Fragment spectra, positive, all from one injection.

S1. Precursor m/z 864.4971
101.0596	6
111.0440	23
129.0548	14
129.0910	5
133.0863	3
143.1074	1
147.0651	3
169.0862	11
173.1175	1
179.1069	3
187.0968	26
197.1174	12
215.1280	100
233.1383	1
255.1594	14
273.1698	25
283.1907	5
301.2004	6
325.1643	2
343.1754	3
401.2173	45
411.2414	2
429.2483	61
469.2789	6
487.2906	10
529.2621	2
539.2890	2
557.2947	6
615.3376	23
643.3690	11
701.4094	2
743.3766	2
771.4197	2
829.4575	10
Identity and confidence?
Low-mass fragments fit 129.0910 C7H13O2+, 129.0548 C6H9O3+, 111.0440 C6H7O2+, 101.0596 C5H9O2+. Retention time: 3.1 min.

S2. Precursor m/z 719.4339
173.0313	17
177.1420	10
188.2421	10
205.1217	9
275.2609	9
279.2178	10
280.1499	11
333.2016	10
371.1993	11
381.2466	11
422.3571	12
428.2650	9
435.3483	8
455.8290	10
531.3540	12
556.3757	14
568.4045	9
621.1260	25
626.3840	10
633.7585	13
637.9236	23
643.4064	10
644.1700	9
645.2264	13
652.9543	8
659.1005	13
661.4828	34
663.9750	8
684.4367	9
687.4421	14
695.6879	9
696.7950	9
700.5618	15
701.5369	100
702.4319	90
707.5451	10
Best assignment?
Ion formula probably C35H63N2O13+. Another ion of the same compound would help confirm this. Some main peaks are unassigned, so the spectrum may be mixed. Retention time: 3.0 min.

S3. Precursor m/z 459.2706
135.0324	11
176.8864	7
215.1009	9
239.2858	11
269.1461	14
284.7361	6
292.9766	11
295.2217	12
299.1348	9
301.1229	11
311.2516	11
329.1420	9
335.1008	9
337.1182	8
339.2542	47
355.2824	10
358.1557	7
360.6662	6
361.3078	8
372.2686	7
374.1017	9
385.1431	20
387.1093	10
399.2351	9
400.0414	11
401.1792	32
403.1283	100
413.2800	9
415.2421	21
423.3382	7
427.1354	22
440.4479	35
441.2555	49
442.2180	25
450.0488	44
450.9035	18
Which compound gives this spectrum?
Ion formula C22H39N2O8+; adduct and structure open. Another ion of the same compound would help confirm this. Some main peaks are unassigned, so the spectrum may be mixed. Retention time: 3.9 min.

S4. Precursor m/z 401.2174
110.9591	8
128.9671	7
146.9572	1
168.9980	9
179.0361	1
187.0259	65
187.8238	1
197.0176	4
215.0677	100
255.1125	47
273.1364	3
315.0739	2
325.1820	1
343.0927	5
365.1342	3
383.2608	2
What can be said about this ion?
Ion formula C20H33O8+; adduct and structure open. This scan alone may not settle the call. Some main peaks are unassigned, so the spectrum may be mixed. Retention time: 3.8 min.

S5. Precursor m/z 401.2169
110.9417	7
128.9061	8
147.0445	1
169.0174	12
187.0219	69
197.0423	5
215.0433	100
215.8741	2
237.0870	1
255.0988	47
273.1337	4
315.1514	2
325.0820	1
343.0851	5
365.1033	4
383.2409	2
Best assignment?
Ion formula C20H33O8+; adduct and structure open. This scan alone may not settle the call. Some main peaks are unassigned, so the spectrum may be mixed. Retention time: 2.5 min.

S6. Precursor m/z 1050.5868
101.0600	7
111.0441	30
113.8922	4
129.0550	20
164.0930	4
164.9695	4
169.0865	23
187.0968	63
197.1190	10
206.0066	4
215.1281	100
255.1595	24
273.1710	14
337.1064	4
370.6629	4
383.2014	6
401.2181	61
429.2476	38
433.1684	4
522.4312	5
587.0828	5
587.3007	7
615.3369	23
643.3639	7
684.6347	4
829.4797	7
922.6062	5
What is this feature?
Low-mass fragments fit 169.0865 C9H13O3+, 129.0550 C6H9O3+, 111.0441 C6H7O2+, 101.0600 C5H9O2+. Retention time: 3.4 min.

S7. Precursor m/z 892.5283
101.0597	5 C5H9O2+
111.0441	14 C6H7O2+
128.8842	1
129.0547	13 C6H9O3+
147.0664	2
179.1066	5 C11H15O2+
197.1174	8 C11H17O3+
204.2095	1
215.1281	100 C11H19O4+
233.1403	2
283.1909	8 C16H27O4+
301.2011	12 C16H29O5+
343.1742	3
411.2366	4
429.2483	77 C22H37O8+
497.3082	2
515.3234	6 C27H47O9+
539.2841	2
557.2969	8 C28H45O11+
643.3691	29 C33H55O12+
753.4149	1
754.9091	1
771.4244	4
775.5080	1
857.4915	8 C44H73O16+ (loss of H2O + NH3)
What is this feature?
Ion formula probably C44H78NO17+. Retention time: 3.5 min.

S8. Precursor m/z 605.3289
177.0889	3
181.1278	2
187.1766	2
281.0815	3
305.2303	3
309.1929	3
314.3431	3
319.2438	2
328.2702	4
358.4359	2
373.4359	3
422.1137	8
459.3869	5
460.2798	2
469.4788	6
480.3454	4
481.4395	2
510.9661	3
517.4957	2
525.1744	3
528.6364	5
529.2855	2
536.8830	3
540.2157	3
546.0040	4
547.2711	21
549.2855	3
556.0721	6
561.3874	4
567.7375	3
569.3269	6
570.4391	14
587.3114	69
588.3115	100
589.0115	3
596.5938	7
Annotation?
Ion formula C28H49N2O12+; adduct and structure open. Another ion of the same compound would help confirm this. Some main peaks are unassigned, so the spectrum may be mixed. Retention time: 2.3 min.

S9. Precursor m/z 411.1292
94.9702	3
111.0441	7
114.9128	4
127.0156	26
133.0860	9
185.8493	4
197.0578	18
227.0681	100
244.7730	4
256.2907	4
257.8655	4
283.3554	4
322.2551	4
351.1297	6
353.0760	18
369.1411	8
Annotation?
Low-mass fragments fit 133.0860 C6H13O3+, 111.0441 C6H7O2+. Retention time: 2.5 min.

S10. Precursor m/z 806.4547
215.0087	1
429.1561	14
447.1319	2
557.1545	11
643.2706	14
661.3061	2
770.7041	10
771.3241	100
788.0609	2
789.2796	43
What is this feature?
Ion formula probably C39H68NO16+. This scan alone may not settle the call. Some main peaks are unassigned, so the spectrum may be mixed. Retention time: 2.4 min.

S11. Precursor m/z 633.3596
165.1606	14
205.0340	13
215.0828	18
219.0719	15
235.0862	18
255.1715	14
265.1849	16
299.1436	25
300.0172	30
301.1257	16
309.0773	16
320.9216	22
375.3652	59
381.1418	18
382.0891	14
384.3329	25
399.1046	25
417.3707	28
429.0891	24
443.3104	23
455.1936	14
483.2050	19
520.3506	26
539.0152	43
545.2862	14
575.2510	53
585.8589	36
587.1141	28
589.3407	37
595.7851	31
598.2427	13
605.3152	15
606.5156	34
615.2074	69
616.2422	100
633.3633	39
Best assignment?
Ion formula C30H53N2O12+; adduct and structure open. Another ion of the same compound would help confirm this. Some main peaks are unassigned, so the spectrum may be mixed. Retention time: 2.5 min.

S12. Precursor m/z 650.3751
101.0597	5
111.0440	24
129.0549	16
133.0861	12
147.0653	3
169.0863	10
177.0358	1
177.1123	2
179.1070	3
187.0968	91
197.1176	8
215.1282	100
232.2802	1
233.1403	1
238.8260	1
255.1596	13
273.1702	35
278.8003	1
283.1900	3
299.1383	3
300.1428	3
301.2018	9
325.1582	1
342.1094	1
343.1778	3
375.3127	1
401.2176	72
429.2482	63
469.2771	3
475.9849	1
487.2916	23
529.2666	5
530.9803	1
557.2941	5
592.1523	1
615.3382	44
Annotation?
Candidate ion formulas, none certain: C31H56NO13+, score 0.72. If right, neutral C31H52O13, [M+NH4]+. Assuming C31H56NO13+: assigned ions: 615.3382 C31H51O12+, 557.2941 C28H45O11+, 487.2916 C25H43O9+, 429.2482 C22H37O8+, 401.2176 C20H33O8+, 301.2018 C16H29O5+, 273.1702 C14H25O5+, 255.1596 C14H23O4+, 215.1282 C11H19O4+, 197.1176 C11H17O3+, 187.0968 C9H15O4+, 169.0863 C9H13O3+, 133.0861 C6H13O3+, 129.0549 C6H9O3+, 111.0440 C6H7O2+, 101.0597 C5H9O2+. Losses from the precursor: H2O + NH3 to 615.3382. Retention time: 2.5 min.

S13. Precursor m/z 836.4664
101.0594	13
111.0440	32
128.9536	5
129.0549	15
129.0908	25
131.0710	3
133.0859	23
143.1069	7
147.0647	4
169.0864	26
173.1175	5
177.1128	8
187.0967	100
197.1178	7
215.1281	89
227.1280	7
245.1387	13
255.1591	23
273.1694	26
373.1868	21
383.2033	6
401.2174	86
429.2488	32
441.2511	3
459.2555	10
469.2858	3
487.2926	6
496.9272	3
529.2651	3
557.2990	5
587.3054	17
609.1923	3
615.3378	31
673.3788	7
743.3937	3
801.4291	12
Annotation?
Losses from the precursor: H2O + NH3 to 801.4291. Low-mass fragments fit 169.0864 C9H13O3+, 143.1069 C8H15O2+, 133.0859 C6H13O3+, 129.0549 C6H9O3+, 111.0440 C6H7O2+. Possible markers: 133.0859 (polyethylene glycol unit). Retention time: 2.9 min.

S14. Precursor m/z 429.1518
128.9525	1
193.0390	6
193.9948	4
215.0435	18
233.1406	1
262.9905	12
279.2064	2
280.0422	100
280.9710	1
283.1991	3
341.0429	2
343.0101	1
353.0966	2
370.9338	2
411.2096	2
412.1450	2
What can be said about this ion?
Ion formula probably C22H26ClN4OS+. This scan alone may not settle the call. Retention time: 3.0 min.

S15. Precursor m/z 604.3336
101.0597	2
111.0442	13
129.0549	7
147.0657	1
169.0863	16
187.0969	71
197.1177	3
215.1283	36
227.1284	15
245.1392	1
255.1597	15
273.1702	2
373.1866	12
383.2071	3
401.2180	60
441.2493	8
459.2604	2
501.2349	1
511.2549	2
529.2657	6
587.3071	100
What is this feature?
Candidate ion formulas, none certain: C29H50NO12+, score 0.73. If right, neutral C29H46O12, [M+NH4]+. Assuming C29H50NO12+: assigned ions: 587.3071 C29H47O12+, 529.2657 C26H41O11+, 441.2493 C23H37O8+, 401.2180 C20H33O8+, 373.1866 C18H29O8+, 255.1597 C14H23O4+, 227.1284 C12H19O4+, 215.1283 C11H19O4+, 187.0969 C9H15O4+, 169.0863 C9H13O3+, 129.0549 C6H9O3+, 111.0442 C6H7O2+. Losses from the precursor: NH3 to 587.3071. Retention time: 4.2 min.

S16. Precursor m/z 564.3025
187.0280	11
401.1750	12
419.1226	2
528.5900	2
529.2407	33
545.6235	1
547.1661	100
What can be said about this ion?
Ion formula C26H46NO12+; adduct and structure open. This scan alone may not settle the call. Some main peaks are unassigned, so the spectrum may be mixed. Retention time: 2.3 min.

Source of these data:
Species: Homo sapiens
Mass spectrometer: LTQ Velos ETD
Sample metadata: method: LC-MS/MS lipidomics positive mode; clinical group: undiagnosed disease network participant (proband or relative); material: blood plasma
Study: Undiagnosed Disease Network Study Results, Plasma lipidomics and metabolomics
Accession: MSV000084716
